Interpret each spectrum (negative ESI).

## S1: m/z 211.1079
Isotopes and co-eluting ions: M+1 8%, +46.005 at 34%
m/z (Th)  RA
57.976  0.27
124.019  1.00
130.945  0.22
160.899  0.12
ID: Ion formula probably C10H15N2O3-. Some main peaks are unassigned, so the spectrum may be mixed. Observed at 386 s. Energy setting: 30.

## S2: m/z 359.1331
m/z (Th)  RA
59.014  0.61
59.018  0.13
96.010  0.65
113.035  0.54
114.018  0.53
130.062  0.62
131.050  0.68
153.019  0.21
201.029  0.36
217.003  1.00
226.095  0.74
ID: Small ions: 114.018 C4H4NO3-, 96.010 C4H2NO2-, 59.014 C2H3O2-. Observed at 392 s. Energy setting: 30.

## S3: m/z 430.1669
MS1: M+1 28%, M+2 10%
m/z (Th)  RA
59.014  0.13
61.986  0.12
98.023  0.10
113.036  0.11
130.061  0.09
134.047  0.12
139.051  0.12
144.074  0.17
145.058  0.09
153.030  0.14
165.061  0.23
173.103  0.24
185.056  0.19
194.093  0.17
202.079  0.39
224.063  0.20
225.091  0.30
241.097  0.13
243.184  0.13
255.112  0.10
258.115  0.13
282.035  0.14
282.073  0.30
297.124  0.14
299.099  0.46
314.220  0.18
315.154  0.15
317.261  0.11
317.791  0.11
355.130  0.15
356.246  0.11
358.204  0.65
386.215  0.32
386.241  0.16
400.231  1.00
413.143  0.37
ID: Losses from the precursor: NH3 to 413.143. Small ions: 59.014 C2H3O2-. Observed at 394 s. Energy setting: 30.

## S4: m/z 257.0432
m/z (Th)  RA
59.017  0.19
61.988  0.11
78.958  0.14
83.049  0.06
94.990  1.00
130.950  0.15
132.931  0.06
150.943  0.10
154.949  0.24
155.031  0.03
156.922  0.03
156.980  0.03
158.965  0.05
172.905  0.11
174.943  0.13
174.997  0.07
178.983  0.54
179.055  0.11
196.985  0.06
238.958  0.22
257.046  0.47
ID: Candidate ion formulas, none certain: C7H14O8P-, score 0.21. Losses from the precursor: C6H10O5 to 94.990. The spectrum may be mixed. Observed at 403 s. Energy setting: 30.

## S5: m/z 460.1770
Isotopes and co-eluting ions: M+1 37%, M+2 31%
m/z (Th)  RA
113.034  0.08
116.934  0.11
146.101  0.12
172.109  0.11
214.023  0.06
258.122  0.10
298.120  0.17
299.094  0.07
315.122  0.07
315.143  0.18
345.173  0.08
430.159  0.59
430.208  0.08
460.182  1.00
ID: Candidate ion formulas, none certain: C20H26N7O4S-, score 0.08. Small ions: 113.034 C4H5N2O2-. Observed at 404 s. Energy setting: 30.

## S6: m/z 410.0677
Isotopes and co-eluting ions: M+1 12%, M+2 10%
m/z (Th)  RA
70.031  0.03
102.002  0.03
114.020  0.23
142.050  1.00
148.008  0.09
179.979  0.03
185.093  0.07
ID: Candidate ion formulas, none certain: C13H20N3O8S2-, score 0.42. Small ions: 114.020 C4H4NO3-. Observed at 409 s. Energy setting: 30.

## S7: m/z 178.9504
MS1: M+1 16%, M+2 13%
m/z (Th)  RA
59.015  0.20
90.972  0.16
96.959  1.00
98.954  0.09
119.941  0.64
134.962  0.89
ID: Likely inorganic or metal-containing ion. (p = 0.80). Observed at 410 s. Energy setting: 30.

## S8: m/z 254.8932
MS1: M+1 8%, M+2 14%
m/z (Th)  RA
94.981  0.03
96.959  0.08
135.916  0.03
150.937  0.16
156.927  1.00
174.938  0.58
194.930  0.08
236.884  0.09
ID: Ion CH3O9S3-, likely [M-H]- of CH4O9S3; structure open. (p = 0.80). Observed at 412 s. Energy setting: 30.
Assigned peaks: 236.884 CHO8S3- | 174.938 CH3O6S2- | 156.927 CHO5S2- | 96.959 HO4S-
Candidates for CH4O9S3 [M-H]-, with the chance of each: methanetrisulfonic acid, O=S(=O)(O)C(S(=O)(=O)O)S(=O)(=O)O 40% | other 60%

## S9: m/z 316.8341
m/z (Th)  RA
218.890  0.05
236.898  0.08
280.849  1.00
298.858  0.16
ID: Likely inorganic or metal-containing ion. (p = 0.80) The spectrum may be mixed. Observed at 414 s. Energy setting: 30.

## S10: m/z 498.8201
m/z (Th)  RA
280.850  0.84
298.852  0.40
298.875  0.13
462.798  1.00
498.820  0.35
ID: Likely inorganic or metal-containing ion. (p = 0.80). Observed at 414 s. Energy setting: 30.

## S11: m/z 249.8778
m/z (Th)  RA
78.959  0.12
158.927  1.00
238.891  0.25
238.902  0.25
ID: Likely inorganic or metal-containing ion. (p = 0.80) The spectrum may be mixed. Observed at 415 s. Energy setting: 30.

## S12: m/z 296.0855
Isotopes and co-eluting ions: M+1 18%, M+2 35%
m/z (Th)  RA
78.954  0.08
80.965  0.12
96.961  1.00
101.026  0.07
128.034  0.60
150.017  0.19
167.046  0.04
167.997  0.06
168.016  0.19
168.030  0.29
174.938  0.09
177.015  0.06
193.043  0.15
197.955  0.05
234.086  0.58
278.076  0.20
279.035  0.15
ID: Composition C10H15N3NaO6-; not identified further. Likely class: Carboxylic acids and derivatives. Another ion of the same compound would help confirm this. (p = 0.98). Observed at 415 s. Energy setting: 30.
Assigned peaks: 278.076 C10H13N3NaO5- | 234.086 C9H13N3NaO3- | 193.043 C3H10N2NaO6- | 177.015 C4H5N2O6- | 168.030 C7H6NO4- | 167.046 C7H7N2O3-

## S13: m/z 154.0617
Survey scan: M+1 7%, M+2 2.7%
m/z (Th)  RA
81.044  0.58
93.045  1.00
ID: Ion C6H8N3O2-, likely [M-H]- of C6H9N3O2; structure open. A better scan would help confirm this. (p = 0.85). Observed at 417 s. Energy setting: 30.
Assigned peaks: 93.045 C5H5N2-
Candidates for C6H9N3O2 [M-H]-, with the chance of each: histidine, NC(Cc1c[nH]cn1)C(=O)O 25% | 3-Imidazolyl-alanine, NC(Cc1ncc[nH]1)C(=O)O 3% | other 72%

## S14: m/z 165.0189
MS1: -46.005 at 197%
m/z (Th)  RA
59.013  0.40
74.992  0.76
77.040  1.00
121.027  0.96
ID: Composition C8H5O4-; not identified further. Observed at 417 s. Energy setting: 30.

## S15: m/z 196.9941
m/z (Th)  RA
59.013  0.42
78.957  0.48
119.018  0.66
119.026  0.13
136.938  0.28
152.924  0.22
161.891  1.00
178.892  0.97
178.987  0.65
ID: Likely inorganic or metal-containing ion. (p = 0.80) The spectrum may be mixed. Observed at 418 s. Energy setting: 30.

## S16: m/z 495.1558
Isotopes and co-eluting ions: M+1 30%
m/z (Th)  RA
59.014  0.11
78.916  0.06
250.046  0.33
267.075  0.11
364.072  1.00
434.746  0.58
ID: Ion C16H24N8NaO9-, likely [M+Na-2H]- of C16H26N8O9; structure open. Likely class: Polypeptides. Another ion of the same compound would help confirm this. (p = 0.85). Observed at 419 s. Energy setting: 30.
Assigned peaks: 59.014 C2H3O2-

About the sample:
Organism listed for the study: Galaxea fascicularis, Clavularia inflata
Acquired on: ABI Sciex 6600 TripleTOF
Method: HILIC, negative mode
Time: 72 h
Material: whole coral holobiont
Treatment: control (27 °C)
Run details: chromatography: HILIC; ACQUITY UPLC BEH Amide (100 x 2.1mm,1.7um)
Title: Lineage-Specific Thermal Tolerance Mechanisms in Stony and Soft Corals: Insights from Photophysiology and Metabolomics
